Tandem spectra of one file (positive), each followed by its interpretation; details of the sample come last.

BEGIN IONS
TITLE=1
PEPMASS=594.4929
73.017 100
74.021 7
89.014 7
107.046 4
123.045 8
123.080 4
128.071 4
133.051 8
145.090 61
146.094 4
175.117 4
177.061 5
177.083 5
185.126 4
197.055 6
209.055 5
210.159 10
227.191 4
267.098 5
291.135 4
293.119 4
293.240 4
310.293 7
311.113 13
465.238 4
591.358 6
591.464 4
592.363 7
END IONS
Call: Small ions: 133.051 C6H5N4+, 123.045 C7H7O2+. No confident formula. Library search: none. Elutes at 4.1 min.

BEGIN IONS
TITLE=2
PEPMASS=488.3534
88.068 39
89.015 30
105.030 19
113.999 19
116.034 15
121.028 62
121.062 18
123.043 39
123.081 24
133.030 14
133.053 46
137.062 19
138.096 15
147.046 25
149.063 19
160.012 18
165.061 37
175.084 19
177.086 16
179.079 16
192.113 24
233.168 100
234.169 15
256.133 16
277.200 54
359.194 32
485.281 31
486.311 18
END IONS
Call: Small ions: 123.081 C8H11O+, 116.034 C4H6NO3+. No confident formula. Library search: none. Elutes at 3.5 min.

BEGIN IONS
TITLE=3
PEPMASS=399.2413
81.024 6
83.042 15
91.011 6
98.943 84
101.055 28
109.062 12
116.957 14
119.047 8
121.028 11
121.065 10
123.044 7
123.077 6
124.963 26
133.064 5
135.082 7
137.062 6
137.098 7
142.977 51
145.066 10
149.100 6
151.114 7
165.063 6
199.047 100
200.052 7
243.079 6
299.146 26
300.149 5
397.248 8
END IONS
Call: Small ions: 123.044 C7H7O2+, 121.065 C8H9O+. No confident formula. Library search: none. Elutes at 3.5 min.

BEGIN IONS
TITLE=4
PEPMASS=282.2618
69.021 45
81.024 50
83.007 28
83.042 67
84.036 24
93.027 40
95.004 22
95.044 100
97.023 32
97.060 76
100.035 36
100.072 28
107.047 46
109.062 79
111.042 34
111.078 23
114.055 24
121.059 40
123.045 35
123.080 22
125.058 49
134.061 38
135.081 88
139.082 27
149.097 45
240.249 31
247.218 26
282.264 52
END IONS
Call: No confident formula. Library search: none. Elutes at 4.0 min.

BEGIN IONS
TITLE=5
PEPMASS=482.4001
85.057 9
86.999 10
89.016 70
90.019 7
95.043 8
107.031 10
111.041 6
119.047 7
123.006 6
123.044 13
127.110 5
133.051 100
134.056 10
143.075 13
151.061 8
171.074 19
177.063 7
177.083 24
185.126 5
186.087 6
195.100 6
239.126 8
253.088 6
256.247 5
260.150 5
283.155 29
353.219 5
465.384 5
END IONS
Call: Small ions: 151.061 C6H7N4O+, 123.044 C7H7O2+. No confident formula. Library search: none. Elutes at 3.8 min.

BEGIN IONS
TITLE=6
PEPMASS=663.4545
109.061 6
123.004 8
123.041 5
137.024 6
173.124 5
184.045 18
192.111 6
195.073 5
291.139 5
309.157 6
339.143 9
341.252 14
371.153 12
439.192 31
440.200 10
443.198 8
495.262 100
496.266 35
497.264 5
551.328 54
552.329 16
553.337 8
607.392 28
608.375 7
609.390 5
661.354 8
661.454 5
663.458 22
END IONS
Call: Ion C42H64O4P+, likely [M+H]+ of C42H63O4P; structure open. Elutes at 5.2 min.

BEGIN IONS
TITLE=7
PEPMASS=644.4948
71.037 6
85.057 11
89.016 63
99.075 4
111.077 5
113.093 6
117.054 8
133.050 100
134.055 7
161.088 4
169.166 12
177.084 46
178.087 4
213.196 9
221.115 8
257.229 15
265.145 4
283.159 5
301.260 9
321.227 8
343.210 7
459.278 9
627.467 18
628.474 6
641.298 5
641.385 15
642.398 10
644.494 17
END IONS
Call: Precursor loses NH3 to 627.467. Small ions: 133.050 C6H5N4+. No confident formula. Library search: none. Elutes at 3.7 min.

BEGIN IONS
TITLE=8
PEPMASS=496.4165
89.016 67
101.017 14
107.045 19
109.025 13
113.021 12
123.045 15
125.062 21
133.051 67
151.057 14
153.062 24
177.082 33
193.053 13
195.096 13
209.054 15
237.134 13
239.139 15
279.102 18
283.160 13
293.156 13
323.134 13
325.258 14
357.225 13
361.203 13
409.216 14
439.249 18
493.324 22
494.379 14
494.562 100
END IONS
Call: Small ions: 133.051 C6H5N4+, 123.045 C7H7O2+. No confident formula. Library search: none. Elutes at 4.0 min.

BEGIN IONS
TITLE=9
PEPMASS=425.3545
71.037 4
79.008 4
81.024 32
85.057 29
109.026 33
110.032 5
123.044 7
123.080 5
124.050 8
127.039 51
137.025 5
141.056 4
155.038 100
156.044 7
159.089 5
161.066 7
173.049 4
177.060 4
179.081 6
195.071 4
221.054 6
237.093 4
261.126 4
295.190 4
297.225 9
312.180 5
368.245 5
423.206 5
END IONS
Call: Small ions: 127.039 C6H7O3+, 124.050 C5H6N3O+, 123.044 C7H7O2+. No confident formula. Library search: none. Elutes at 5.1 min.

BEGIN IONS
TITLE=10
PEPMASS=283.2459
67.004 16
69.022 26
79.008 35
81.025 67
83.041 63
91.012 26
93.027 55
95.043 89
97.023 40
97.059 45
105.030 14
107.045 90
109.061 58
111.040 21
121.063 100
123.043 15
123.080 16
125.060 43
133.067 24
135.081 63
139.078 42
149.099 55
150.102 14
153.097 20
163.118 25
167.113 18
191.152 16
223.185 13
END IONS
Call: No confident formula. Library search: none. Elutes at 3.6 min.

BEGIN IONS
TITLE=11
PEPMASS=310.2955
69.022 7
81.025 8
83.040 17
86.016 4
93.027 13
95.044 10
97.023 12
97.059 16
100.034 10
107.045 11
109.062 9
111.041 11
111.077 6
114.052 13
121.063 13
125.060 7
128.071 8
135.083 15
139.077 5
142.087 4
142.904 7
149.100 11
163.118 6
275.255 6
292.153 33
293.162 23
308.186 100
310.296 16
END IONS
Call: No confident formula. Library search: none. Elutes at 4.1 min.

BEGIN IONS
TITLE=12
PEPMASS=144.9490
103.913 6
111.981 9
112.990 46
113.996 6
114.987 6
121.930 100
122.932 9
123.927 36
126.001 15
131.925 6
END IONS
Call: Reads as inorganic or metal-containing ion. Confidence 0.80. Elutes at 4.8 min.

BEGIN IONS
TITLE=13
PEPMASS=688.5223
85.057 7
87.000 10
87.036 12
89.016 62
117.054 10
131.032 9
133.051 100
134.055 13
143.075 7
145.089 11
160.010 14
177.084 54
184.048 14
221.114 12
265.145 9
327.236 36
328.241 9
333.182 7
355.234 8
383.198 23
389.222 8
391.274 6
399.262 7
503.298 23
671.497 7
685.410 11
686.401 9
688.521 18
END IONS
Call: Small ions: 133.051 C6H5N4+, 117.054 C5H9O3+. No confident formula. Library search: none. Elutes at 3.6 min.

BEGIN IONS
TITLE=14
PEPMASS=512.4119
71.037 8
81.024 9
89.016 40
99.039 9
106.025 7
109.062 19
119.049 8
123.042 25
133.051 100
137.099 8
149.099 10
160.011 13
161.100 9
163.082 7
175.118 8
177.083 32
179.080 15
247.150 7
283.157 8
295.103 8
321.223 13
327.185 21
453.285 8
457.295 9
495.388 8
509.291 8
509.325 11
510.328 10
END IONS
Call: Small ions: 133.051 C6H5N4+, 119.049 C8H7O+. No confident formula. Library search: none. Elutes at 3.6 min.

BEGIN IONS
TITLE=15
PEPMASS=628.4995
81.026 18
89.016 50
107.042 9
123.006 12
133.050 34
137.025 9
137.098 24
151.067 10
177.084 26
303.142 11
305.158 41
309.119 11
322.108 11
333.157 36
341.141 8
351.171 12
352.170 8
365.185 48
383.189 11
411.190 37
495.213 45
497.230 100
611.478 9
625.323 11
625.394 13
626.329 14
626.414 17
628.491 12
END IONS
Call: Small ions: 133.050 C5H9O4+. No confident formula. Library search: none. Elutes at 3.9 min.

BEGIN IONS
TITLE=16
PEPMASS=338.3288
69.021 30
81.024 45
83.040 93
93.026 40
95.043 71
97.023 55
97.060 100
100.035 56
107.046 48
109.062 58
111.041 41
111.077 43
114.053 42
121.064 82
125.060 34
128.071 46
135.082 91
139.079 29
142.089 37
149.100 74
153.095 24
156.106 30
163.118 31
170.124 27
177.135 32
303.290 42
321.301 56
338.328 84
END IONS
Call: Precursor loses NH3 to 321.301. Small ions: 128.071 C6H10NO2+, 125.060 C7H9O2+. No confident formula. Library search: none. Elutes at 4.4 min.

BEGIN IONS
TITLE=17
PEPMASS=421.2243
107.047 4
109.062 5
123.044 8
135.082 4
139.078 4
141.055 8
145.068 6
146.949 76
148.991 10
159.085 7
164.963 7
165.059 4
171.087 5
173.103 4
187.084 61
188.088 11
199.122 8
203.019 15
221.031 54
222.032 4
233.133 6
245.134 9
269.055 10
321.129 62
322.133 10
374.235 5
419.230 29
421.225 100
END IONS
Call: Small ions: 173.103 C6H13N4O2+, 141.055 C7H9O3+, 123.044 C7H7O2+. No confident formula. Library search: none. Elutes at 3.5 min.

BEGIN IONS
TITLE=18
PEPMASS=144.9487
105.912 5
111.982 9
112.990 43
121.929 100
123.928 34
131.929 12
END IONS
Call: Reads as inorganic or metal-containing ion. Confidence 0.80. Elutes at 5.3 min.

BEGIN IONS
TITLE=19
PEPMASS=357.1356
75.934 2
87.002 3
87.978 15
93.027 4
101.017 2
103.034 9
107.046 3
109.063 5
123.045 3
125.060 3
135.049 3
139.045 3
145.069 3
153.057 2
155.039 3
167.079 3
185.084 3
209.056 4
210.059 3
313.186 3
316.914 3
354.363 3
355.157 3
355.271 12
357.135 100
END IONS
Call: Small ions: 125.060 C7H9O2+, 123.045 C7H7O2+. No confident formula. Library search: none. Elutes at 4.7 min.

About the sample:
Organism or sample type: Pseudo-nitzschia multistriata
Mass spectrometer: impact HD
Material: culture supernatant (exometabolome)
Extract: methanol; C18 solid phase extraction
Study: Pseudo-nitzschia multistriata
